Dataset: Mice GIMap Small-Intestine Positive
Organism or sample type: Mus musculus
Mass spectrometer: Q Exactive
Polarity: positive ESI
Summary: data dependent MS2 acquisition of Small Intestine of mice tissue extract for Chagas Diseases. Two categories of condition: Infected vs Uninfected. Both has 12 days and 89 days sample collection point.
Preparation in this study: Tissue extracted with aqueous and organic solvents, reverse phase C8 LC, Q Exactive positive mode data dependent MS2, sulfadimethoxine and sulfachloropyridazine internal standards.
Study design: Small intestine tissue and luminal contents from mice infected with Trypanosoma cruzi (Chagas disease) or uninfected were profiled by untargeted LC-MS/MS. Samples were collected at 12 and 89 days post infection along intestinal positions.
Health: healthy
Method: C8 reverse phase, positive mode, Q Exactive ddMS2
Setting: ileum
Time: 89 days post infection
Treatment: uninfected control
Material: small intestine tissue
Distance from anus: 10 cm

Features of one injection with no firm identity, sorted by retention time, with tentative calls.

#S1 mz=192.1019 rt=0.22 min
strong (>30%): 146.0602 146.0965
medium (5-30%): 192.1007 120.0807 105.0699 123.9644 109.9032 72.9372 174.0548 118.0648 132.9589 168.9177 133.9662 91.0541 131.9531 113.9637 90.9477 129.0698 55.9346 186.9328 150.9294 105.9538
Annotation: Tentative composition C11H14NO2+. This spectrum alone may not be enough to confirm it. Estimated probability 0.84.
Peak assignments: 91.0541 C7H7+ (C4H7NO2 lost); 105.0699 C8H9+ (C3H5NO2 lost); 118.0648 C8H8N+ (C3H6O2 lost); 120.0807 C8H10N+ (C3H4O2 lost); 129.0698 C10H9+ (CH5NO2 lost); 146.0602 C9H8NO+ (C2H6O lost); 146.0965 C10H12N+ (CH2O2 lost); 192.1007 C11H14NO2+ precursor

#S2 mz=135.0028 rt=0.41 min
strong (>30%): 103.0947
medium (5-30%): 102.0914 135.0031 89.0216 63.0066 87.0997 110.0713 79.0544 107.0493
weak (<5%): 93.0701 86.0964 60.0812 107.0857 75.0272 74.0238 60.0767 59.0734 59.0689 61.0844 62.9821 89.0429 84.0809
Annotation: No confident formula. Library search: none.

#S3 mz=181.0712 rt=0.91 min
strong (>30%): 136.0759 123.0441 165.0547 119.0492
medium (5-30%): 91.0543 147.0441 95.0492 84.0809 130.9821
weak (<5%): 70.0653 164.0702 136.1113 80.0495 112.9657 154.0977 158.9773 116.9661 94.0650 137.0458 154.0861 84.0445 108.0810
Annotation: No confident formula. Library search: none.

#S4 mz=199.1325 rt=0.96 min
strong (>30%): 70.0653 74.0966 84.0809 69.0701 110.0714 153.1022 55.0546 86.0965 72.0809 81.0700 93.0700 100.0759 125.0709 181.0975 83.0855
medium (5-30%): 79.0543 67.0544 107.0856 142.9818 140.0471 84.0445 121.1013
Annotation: Small ions: 153.1022 C8H13N2O+, 125.0709 C6H9N2O+, 121.1013 C9H13+, 107.0856 C8H11+, 93.0700 C7H9+, 83.0855 C6H11+, 81.0700 C6H9+, 79.0543 C6H7+, 74.0966 C4H12N+, 69.0701 C5H9+, 67.0544 C5H7+, 55.0546 C4H7+. No confident formula. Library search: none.

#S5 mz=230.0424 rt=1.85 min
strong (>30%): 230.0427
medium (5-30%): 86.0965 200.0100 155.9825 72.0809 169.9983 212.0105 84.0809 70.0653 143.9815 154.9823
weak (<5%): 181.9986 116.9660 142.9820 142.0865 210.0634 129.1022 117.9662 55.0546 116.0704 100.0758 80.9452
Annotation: Tentative composition C10H9NNaO4+. Another ion of the same compound would help confirm this.

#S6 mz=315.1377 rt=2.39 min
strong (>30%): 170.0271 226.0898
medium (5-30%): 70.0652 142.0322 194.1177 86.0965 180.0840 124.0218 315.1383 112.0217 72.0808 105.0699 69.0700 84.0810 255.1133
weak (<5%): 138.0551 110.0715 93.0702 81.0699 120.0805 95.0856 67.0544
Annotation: Tentative composition C14H23N2O4S+. Another ion of the same compound would help confirm this. Estimated probability 0.62.
Peak assignments: 69.0700 C5H9+; 70.0652 C4H8N+; 72.0808 C4H10N+; 84.0810 C5H10N+; 86.0965 C5H12N+; 93.0702 C7H9+; 105.0699 C8H9+; 112.0217 C5H6NS+; 124.0218 C6H6NS+ (C8H17NO4 lost); 138.0551 C7H8NO2+ (C7H15NO2S lost); 142.0322 C6H8NOS+ (C8H15NO3 lost); 170.0271 C7H8NO2S+ (C7H15NO2 lost); 180.0840 C10H14NS+ (C4H9NO4 lost); 194.1177 C11H16NO2+ (C3H7NO2S lost); 226.0898 C11H16NO2S+ (C3H7NO2 lost); 315.1383 C14H23N2O4S+ precursor

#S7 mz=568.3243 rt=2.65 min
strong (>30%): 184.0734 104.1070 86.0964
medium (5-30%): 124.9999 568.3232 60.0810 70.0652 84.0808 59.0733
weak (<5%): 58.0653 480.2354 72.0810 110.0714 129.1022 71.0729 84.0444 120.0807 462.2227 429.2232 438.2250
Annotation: A weak lead: PC 18:1;O2, C26H50NO10P, [M+H]+. Estimated probability 0.82.
Peak assignments: 58.0653 C3H8N+; 60.0810 C3H10N+; 70.0652 C4H8N+; 84.0808 C5H10N+; 86.0964 C5H12N+; 104.1070 C5H14NO+; 124.9999 C2H6O4P+; 184.0734 C5H15NO4P+; 480.2354 C21H39NO9P+ (C5H12O lost); 568.3232 C26H51NO10P+ precursor

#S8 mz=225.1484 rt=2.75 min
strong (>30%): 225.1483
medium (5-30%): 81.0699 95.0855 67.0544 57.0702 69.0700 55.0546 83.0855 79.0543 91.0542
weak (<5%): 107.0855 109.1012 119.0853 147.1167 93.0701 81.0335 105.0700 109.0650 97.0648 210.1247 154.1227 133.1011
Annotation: Small ions: 154.1227 C9H16NO+, 147.1167 C11H15+, 133.1011 C10H13+, 119.0853 C9H11+, 109.1012 C8H13+, 109.0650 C7H9O+, 107.0855 C8H11+, 105.0700 C8H9+, 97.0648 C6H9O+, 95.0855 C7H11+, 93.0701 C7H9+, 91.0542 C7H7+, 83.0855 C6H11+, 81.0699 C6H9+, 81.0335 C5H5O+, 79.0543 C6H7+, 69.0700 C5H9+, 67.0544 C5H7+, 57.0702 C4H9+, 55.0546 C4H7+. No confident formula. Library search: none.

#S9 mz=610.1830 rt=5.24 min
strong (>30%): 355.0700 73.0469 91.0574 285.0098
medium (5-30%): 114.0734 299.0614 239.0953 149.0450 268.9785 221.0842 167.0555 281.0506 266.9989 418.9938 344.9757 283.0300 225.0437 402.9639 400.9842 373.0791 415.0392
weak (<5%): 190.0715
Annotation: Reads as siloxane background ion. Estimated probability 0.95.

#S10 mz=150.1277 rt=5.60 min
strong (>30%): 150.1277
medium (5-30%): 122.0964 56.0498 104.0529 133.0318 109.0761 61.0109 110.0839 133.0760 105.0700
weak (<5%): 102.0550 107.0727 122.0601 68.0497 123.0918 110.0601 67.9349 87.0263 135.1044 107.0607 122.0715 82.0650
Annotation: Tentative composition C10H16N+. This spectrum alone may not be enough to confirm it.

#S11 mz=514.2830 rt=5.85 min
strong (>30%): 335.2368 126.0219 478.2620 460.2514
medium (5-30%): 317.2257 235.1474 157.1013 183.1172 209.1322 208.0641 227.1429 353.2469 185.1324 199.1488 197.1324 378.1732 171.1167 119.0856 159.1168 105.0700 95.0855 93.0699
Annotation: Tentatively 7-oxo-taurodeoxycholate, CC(CCC(=O)NCCS(=O)(=O)O)C1CCC2C3C(=O)CC4CC(O)CCC4(C)C3CC(O)C12C (C26H43NO7S, [M+H]+). Class: Steroids and steroid derivatives. Estimated probability 0.53.
Peak assignments: 93.0699 C7H9+; 95.0855 C7H11+; 105.0700 C8H9+; 119.0856 C9H11+; 126.0219 C2H8NO3S+; 157.1013 C12H13+; 159.1168 C12H15+; 171.1167 C13H15+; 183.1172 C14H15+; 185.1324 C14H17+; 197.1324 C15H17+; 199.1488 C15H19+; 208.0641 C7H14NO4S+; 209.1322 C16H17+; 227.1429 C16H19O+; 235.1474 C18H19+; 317.2257 C24H29+ (C2H15NO7S lost); 335.2368 C24H31O+ (C2H13NO6S lost); 353.2469 C24H33O2+ (C2H11NO5S lost); 460.2514 C26H38NO4S+ (3 H2O lost); 478.2620 C26H40NO5S+ (2 H2O lost)
Chance of each structure for C26H43NO7S [M+H]+: 7-oxo-taurodeoxycholate, CC(CCC(=O)NCCS(=O)(=O)O)C1CCC2C3C(=O)CC4CC(O)CCC4(C)C3CC(O)C12C (0.53); something else (0.47)

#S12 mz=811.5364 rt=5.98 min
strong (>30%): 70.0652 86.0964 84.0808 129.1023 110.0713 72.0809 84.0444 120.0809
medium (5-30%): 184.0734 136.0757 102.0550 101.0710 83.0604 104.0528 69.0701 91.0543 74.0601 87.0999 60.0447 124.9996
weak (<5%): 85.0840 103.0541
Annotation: Small ions: 136.0757 C8H10NO+, 129.1023 C6H13N2O+, 120.0809 C8H10N+, 110.0713 C5H8N3+, 102.0550 C4H8NO2+, 101.0710 C4H9N2O+, 91.0543 C7H7+, 86.0964 C5H12N+, 84.0808 C5H10N+, 84.0444 C4H6NO+, 83.0604 C4H7N2+, 74.0601 C3H8NO+, 72.0809 C4H10N+, 70.0652 C4H8N+, 69.0701 C5H9+, 60.0447 C2H6NO+. No confident formula. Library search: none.

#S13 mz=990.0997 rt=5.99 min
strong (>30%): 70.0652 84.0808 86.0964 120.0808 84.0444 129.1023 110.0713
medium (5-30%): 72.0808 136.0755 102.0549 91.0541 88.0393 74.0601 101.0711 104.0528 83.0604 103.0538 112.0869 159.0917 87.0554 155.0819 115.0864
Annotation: Small ions: 159.0917 C10H11N2+, 155.0819 C7H11N2O2+, 136.0755 C8H10NO+, 129.1023 C6H13N2O+, 120.0808 C8H10N+, 115.0864 C5H11N2O+, 112.0869 C5H10N3+, 110.0713 C5H8N3+, 103.0538 C8H7+, 102.0549 C4H8NO2+, 101.0711 C4H9N2O+, 91.0541 C7H7+, 88.0393 C3H6NO2+, 87.0554 C3H7N2O+, 86.0964 C5H12N+, 84.0808 C5H10N+, 84.0444 C4H6NO+, 83.0604 C4H7N2+, 74.0601 C3H8NO+, 72.0808 C4H10N+, 70.0652 C4H8N+. No confident formula. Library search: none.

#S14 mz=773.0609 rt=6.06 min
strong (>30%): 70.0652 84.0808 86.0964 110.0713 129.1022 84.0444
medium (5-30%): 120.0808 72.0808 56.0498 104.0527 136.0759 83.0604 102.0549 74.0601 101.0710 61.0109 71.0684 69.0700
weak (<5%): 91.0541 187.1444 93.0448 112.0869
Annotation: Small ions: 136.0759 C8H10NO+, 129.1022 C6H13N2O+, 120.0808 C8H10N+, 110.0713 C5H8N3+, 102.0549 C4H8NO2+, 101.0710 C4H9N2O+, 86.0964 C5H12N+, 84.0808 C5H10N+, 84.0444 C4H6NO+, 83.0604 C4H7N2+, 74.0601 C3H8NO+, 72.0808 C4H10N+, 70.0652 C4H8N+, 69.0700 C5H9+, 56.0498 C3H6N+. No confident formula. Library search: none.

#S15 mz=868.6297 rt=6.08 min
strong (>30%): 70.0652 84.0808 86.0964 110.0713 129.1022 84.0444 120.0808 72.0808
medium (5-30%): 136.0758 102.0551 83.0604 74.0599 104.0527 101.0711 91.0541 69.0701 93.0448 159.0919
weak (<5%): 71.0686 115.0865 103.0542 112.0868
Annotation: Small ions: 159.0919 C10H11N2+, 136.0758 C8H10NO+, 129.1022 C6H13N2O+, 120.0808 C8H10N+, 110.0713 C5H8N3+, 102.0551 C4H8NO2+, 101.0711 C4H9N2O+, 93.0448 C5H5N2+, 91.0541 C7H7+, 86.0964 C5H12N+, 84.0808 C5H10N+, 84.0444 C4H6NO+, 83.0604 C4H7N2+, 74.0599 C3H8NO+, 72.0808 C4H10N+, 70.0652 C4H8N+, 69.0701 C5H9+. No confident formula. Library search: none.

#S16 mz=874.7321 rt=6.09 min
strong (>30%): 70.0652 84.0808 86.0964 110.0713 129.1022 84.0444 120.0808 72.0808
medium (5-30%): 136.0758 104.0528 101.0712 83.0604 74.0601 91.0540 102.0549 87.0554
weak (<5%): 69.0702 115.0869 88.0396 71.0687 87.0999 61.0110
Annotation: Small ions: 136.0758 C8H10NO+, 129.1022 C6H13N2O+, 120.0808 C8H10N+, 110.0713 C5H8N3+, 102.0549 C4H8NO2+, 101.0712 C4H9N2O+, 91.0540 C7H7+, 87.0554 C3H7N2O+, 86.0964 C5H12N+, 84.0808 C5H10N+, 84.0444 C4H6NO+, 83.0604 C4H7N2+, 74.0601 C3H8NO+, 72.0808 C4H10N+, 70.0652 C4H8N+. No confident formula. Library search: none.

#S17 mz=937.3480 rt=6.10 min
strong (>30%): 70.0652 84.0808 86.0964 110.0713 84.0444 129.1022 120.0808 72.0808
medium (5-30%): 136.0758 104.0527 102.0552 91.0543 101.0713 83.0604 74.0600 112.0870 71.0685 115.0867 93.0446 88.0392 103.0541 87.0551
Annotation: Small ions: 136.0758 C8H10NO+, 129.1022 C6H13N2O+, 120.0808 C8H10N+, 115.0867 C5H11N2O+, 112.0870 C5H10N3+, 110.0713 C5H8N3+, 103.0541 C8H7+, 102.0552 C4H8NO2+, 101.0713 C4H9N2O+, 93.0446 C5H5N2+, 91.0543 C7H7+, 88.0392 C3H6NO2+, 87.0551 C3H7N2O+, 86.0964 C5H12N+, 84.0808 C5H10N+, 84.0444 C4H6NO+, 83.0604 C4H7N2+, 74.0600 C3H8NO+, 72.0808 C4H10N+, 70.0652 C4H8N+. No confident formula. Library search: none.

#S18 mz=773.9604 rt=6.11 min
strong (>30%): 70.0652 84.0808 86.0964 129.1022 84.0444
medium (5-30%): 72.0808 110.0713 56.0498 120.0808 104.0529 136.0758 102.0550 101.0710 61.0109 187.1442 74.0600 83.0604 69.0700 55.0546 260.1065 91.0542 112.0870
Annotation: Small ions: 136.0758 C8H10NO+, 129.1022 C6H13N2O+, 120.0808 C8H10N+, 112.0870 C5H10N3+, 110.0713 C5H8N3+, 102.0550 C4H8NO2+, 101.0710 C4H9N2O+, 91.0542 C7H7+, 86.0964 C5H12N+, 84.0808 C5H10N+, 84.0444 C4H6NO+, 83.0604 C4H7N2+, 74.0600 C3H8NO+, 72.0808 C4H10N+, 70.0652 C4H8N+, 69.0700 C5H9+, 56.0498 C3H6N+, 55.0546 C4H7+. No confident formula. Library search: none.

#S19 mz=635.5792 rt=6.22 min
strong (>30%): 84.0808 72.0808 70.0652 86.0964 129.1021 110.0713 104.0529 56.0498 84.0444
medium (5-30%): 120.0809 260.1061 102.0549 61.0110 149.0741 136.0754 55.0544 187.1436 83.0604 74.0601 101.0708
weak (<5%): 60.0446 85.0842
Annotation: Small ions: 136.0754 C8H10NO+, 129.1021 C6H13N2O+, 120.0809 C8H10N+, 110.0713 C5H8N3+, 102.0549 C4H8NO2+, 101.0708 C4H9N2O+, 86.0964 C5H12N+, 84.0808 C5H10N+, 84.0444 C4H6NO+, 83.0604 C4H7N2+, 74.0601 C3H8NO+, 72.0808 C4H10N+, 70.0652 C4H8N+, 56.0498 C3H6N+, 55.0544 C4H7+. No confident formula. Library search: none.

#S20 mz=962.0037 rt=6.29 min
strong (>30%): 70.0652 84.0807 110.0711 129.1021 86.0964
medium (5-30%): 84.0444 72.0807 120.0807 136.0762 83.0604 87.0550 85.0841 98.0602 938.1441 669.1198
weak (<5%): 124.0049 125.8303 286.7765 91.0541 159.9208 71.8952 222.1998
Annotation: Small ions: 136.0762 C8H10NO+, 129.1021 C6H13N2O+, 120.0807 C8H10N+, 110.0711 C5H8N3+, 98.0602 C5H8NO+, 87.0550 C3H7N2O+, 86.0964 C5H12N+, 84.0807 C5H10N+, 84.0444 C4H6NO+, 83.0604 C4H7N2+, 72.0807 C4H10N+, 70.0652 C4H8N+. No confident formula. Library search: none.
